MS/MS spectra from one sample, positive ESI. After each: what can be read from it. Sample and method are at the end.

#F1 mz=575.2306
365.138  100
366.132  32
233.075  16
337.105  15
243.106  9 C8H19O8+
337.069  7
221.087  6
367.117  6
166.081  5
159.121  5
304.230  5
387.173  5 C29H23O+
249.067  5
103.067  5
181.051  5 C9H9O4+
331.094  5
530.095  5
560.075  5
Tentative composition C31H36NaO9+. This scan alone may not settle the call. Confidence 0.68. Elutes at 207 s.

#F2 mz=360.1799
163.074  100 C10H11O2+
164.079  21
255.099  14
99.081  13 C6H11O+
165.084  11
341.202  11
83.089  10
171.070  10
203.138  9
221.114  9
109.104  9
229.086  8 C14H13O3+
105.007  8
197.078  8
221.142  8
195.114  8
105.036  7
181.135  7
Tentative composition C20H26NO5+. Confidence 0.88. Elutes at 214 s.
Structure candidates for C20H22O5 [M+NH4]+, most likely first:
- Di(propylene glycol) dibenzoate, CC(COCC(C)OC(=O)c1ccccc1)OC(=O)c1ccccc1, p=0.30
- 2-(2-benzoyloxypropoxy)propyl benzoate, CC(COC(=O)c1ccccc1)OCC(C)OC(=O)c1ccccc1, p=0.05
- 3-(2-benzoyloxypropoxy)propyl benzoate, CC(COCCCOC(=O)c1ccccc1)OC(=O)c1ccccc1, p=0.04
- something else, p=0.61

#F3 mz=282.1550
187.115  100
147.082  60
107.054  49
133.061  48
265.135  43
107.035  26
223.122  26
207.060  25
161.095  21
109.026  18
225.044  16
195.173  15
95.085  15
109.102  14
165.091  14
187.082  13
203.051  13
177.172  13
Tentative composition C19H21O2+. The selected precursor is its M+1 isotope peak. Elutes at 209 s.

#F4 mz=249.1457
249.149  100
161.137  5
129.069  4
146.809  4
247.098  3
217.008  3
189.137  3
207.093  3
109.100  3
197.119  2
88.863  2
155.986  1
Tentative composition C15H21O3+. This scan alone may not settle the call. Elutes at 209 s.

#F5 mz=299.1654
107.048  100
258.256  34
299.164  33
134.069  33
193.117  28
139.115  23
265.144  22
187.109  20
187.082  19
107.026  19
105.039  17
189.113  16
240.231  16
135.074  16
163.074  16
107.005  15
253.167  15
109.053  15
Tentative composition C19H23O3+. This scan alone may not settle the call. Some main peaks are unassigned, so the spectrum may be mixed. Elutes at 209 s.

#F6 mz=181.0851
105.034  100 C7H5O+
123.038  61
181.082  40
106.034  13
105.009  11
163.075  11 C10H11O2+
79.056  11
137.002  10
85.934  10
164.078  10
157.047  6
124.022  3
C10H13O3+; most likely C10H12O3 as [M+H]+. No structure assigned. This scan alone may not settle the call. Confidence 0.77. Elutes at 211 s.
Structure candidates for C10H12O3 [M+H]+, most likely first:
- 2-hydroxypropyl benzoate, CC(O)COC(=O)c1ccccc1, p=0.16
- 2-[(E)-2-(furan-2-yl)ethenyl]-4-methyl-1,3-dioxolane, CC1COC(C=Cc2ccco2)O1, p=0.04
- CCC1OC1c1ccc(=O)oc1C, p=0.04
- something else, p=0.76

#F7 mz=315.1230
149.061  100 C9H9O2+
107.049  39 C7H7O+
150.061  16
281.153  12
133.069  9
105.035  8 C7H5O+ benzoyl
187.115  6
149.014  5
121.067  5 C8H9O+
187.081  4
145.075  3
Likely Diethylene glycol dibenzoate, O=C(OCCOCCOC(=O)c1ccccc1)c1ccccc1 (C18H18O5, [M+H]+). Class: Benzene and substituted derivatives. Confidence 0.86. Elutes at 209 s.
Structure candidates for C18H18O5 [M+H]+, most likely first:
- Diethylene glycol dibenzoate, O=C(OCCOCCOC(=O)c1ccccc1)c1ccccc1, p=0.86
- something else, p=0.14

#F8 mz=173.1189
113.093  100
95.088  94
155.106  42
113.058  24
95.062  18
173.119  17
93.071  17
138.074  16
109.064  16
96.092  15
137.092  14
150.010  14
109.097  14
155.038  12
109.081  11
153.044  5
No confident formula. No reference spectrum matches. Elutes at 214 s.

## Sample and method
Organism: Homo sapiens
MS platform: maXis
Preparation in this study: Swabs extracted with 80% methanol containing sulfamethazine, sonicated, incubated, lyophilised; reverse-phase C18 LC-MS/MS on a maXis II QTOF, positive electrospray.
Material: skin swab
Method: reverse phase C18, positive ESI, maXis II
Treatment: decomposition of donor body outdoors
Extract: 80% methanol
Clinical group: deceased
Study: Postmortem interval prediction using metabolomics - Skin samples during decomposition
